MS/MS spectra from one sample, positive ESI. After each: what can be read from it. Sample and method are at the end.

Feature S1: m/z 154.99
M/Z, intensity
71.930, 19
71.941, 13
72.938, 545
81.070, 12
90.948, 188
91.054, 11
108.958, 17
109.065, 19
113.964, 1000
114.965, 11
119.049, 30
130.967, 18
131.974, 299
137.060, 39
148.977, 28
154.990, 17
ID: Reads as inorganic or metal-containing ion. Confidence 0.80. Retention 4.5 min.

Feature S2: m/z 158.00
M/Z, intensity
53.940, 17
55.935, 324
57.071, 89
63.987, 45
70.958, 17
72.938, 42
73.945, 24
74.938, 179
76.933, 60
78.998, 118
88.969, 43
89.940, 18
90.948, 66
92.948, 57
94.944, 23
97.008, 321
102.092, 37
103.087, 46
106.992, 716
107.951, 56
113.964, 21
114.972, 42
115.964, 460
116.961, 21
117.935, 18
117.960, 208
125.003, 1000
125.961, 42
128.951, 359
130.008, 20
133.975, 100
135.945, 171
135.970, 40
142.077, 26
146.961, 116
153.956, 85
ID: Reads as inorganic or metal-containing ion. Confidence 0.80. Retention 4.5 min.

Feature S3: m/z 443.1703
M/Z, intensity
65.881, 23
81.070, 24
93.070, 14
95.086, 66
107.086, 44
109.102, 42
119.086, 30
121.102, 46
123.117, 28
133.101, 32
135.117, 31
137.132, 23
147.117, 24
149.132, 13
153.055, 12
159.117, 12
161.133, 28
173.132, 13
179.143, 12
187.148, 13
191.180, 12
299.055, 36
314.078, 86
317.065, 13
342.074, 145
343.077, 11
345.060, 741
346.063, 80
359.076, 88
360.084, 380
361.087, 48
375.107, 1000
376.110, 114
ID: By mass alone: 95.086 C7H11+. Retention 4.6 min.

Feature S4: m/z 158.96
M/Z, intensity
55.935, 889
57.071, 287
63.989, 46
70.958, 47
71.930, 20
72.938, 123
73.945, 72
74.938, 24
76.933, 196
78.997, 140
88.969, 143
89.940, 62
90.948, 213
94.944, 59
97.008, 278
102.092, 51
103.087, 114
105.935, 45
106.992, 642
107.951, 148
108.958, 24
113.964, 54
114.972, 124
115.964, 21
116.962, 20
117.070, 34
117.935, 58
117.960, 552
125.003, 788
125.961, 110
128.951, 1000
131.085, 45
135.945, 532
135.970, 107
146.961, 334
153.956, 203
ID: Reads as inorganic or metal-containing ion. Confidence 0.80. Retention 4.6 min.

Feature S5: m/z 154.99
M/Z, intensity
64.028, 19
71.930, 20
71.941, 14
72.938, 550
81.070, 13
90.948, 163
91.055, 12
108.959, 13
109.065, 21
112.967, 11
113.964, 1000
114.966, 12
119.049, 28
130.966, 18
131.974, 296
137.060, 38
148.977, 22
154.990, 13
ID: Reads as inorganic or metal-containing ion. Confidence 0.80. Retention 4.6 min.

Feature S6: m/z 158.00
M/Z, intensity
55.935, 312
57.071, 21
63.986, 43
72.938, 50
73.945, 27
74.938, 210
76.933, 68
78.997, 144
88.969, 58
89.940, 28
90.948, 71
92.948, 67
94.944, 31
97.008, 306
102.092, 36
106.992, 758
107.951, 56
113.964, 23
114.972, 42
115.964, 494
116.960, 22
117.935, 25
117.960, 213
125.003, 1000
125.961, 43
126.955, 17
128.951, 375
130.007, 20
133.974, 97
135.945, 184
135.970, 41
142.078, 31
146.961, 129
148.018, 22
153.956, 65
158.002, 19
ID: Reads as inorganic or metal-containing ion. Confidence 0.80. Retention 4.6 min.

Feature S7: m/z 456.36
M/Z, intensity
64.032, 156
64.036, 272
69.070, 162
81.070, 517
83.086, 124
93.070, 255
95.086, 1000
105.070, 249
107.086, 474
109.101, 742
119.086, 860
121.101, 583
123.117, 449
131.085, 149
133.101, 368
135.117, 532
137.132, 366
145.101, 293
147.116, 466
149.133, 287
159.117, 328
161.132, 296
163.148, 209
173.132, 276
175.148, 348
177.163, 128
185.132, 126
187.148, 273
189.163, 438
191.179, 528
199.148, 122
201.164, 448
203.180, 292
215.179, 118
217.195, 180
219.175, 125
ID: By mass alone: 163.148 C12H19+, 137.132 C10H17+, 131.085 C10H11+, 119.086 C9H11+, 109.101 C8H13+, 107.086 C8H11+, 105.070 C8H9+, 95.086 C7H11+, 93.070 C7H9+, 83.086 C6H11+, 81.070 C6H9+, 69.070 C5H9+. Retention 4.6 min.

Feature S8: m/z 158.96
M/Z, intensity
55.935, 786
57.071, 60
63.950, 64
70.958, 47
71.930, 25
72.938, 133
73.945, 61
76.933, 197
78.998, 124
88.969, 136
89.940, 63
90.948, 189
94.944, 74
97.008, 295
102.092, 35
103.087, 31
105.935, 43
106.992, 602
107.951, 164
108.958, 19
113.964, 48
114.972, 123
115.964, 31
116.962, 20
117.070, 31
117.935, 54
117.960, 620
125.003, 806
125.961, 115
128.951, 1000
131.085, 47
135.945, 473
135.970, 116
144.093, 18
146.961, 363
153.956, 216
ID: Reads as inorganic or metal-containing ion. Confidence 0.80. Retention 4.6 min.

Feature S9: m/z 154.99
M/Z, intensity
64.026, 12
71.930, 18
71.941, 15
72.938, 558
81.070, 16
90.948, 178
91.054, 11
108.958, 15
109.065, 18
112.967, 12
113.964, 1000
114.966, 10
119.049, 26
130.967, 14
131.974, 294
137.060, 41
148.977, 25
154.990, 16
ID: Reads as inorganic or metal-containing ion. Confidence 0.80. Retention 4.6 min.

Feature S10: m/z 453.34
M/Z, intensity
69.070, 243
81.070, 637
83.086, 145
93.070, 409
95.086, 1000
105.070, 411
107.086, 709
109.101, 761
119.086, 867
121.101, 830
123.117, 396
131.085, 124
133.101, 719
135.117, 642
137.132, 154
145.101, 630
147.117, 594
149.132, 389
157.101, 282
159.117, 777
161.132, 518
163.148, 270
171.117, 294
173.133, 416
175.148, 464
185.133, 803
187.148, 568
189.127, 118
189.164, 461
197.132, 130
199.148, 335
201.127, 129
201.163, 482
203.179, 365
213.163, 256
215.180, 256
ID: By mass alone: 171.117 C13H15+, 163.148 C12H19+, 157.101 C12H13+, 137.132 C10H17+, 131.085 C10H11+, 119.086 C9H11+, 109.101 C8H13+, 107.086 C8H11+, 105.070 C8H9+, 95.086 C7H11+, 93.070 C7H9+, 83.086 C6H11+, 81.070 C6H9+, 69.070 C5H9+. Retention 4.6 min.

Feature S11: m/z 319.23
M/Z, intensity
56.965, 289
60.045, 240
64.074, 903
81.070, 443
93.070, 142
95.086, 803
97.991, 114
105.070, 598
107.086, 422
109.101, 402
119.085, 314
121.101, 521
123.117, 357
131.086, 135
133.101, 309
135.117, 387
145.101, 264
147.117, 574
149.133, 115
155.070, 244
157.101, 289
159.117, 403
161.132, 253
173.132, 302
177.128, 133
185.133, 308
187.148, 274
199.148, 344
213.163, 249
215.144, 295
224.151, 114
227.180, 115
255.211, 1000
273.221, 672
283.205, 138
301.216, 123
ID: By mass alone: 119.085 C9H11+, 109.101 C8H13+, 107.086 C8H11+, 105.070 C8H9+, 95.086 C7H11+, 93.070 C7H9+, 81.070 C6H9+, 60.045 C2H6NO+. Retention 4.7 min.

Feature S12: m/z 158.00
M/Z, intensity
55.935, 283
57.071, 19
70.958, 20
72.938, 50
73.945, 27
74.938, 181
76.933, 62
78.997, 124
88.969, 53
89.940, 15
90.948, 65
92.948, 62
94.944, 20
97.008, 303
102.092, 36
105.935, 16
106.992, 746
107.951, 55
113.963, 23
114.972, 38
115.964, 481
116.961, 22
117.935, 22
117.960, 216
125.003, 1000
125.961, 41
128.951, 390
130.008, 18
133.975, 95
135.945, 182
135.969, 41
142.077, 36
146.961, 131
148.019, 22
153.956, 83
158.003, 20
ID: Reads as inorganic or metal-containing ion. Confidence 0.80. Retention 4.7 min.

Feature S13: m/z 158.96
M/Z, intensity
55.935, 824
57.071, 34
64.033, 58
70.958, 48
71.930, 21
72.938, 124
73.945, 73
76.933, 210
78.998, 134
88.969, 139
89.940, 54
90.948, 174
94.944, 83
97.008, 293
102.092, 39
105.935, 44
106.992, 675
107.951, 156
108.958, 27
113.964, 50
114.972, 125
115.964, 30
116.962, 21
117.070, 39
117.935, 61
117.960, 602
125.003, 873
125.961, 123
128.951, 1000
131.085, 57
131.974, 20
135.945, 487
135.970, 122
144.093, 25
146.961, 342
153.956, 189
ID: Reads as inorganic or metal-containing ion. Confidence 0.80. Retention 4.7 min.

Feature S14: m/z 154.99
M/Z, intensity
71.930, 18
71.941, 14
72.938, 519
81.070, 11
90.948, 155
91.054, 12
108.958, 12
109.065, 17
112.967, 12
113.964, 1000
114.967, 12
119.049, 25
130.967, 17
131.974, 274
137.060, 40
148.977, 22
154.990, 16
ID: Reads as inorganic or metal-containing ion. Confidence 0.80. Retention 4.7 min.

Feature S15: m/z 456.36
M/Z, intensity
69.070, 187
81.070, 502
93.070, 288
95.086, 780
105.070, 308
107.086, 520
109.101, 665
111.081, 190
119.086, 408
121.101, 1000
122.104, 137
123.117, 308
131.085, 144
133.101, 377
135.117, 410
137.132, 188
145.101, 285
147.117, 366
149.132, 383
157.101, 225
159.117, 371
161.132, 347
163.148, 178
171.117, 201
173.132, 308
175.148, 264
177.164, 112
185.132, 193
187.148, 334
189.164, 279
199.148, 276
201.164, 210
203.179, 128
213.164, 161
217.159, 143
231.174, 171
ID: By mass alone: 171.117 C13H15+, 163.148 C12H19+, 157.101 C12H13+, 137.132 C10H17+, 131.085 C10H11+, 119.086 C9H11+, 111.081 C7H11O+, 109.101 C8H13+, 107.086 C8H11+, 105.070 C8H9+, 95.086 C7H11+, 93.070 C7H9+, 81.070 C6H9+, 69.070 C5H9+. Retention 4.7 min.

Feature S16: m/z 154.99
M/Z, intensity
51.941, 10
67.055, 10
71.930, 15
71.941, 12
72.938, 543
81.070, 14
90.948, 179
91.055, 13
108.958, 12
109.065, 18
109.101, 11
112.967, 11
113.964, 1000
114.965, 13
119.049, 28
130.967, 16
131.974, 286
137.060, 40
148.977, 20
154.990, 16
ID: Reads as inorganic or metal-containing ion. Confidence 0.80. Retention 4.7 min.

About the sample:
Species: Euphorbiaceae
Acquired on: Q-Exactive Plus
Preparation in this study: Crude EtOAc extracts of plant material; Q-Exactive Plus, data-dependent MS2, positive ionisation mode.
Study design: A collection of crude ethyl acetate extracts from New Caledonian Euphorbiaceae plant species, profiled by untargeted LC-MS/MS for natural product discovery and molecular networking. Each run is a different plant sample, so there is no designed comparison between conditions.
Setting: New Caledonia
Material: plant crude extract
Method: Q-Exactive Plus, ddMS2, positive mode
Extract: ethyl acetate
Dataset: New Caledonian Euphorbiaceae part1
Accession: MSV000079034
